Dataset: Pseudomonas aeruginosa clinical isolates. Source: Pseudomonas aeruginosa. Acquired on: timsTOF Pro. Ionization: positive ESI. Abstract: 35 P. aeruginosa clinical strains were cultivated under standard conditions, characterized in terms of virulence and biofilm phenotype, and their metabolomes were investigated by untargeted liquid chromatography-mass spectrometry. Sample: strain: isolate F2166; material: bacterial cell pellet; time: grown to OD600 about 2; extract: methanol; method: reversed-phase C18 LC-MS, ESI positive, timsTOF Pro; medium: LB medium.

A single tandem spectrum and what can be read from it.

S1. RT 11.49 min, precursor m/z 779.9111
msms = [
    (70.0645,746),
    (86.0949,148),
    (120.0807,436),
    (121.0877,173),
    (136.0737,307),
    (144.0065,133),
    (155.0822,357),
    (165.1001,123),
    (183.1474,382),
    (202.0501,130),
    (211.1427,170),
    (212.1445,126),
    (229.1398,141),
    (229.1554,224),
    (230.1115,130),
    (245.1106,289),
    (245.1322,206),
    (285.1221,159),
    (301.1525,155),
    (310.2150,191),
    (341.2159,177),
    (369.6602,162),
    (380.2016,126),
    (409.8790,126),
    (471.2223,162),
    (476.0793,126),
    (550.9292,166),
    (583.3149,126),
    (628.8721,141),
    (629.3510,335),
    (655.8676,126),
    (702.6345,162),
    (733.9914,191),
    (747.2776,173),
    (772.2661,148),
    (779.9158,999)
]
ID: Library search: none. No confident formula. Small ions: 120.0807 C8H10N+, 70.0645 C4H8N+.
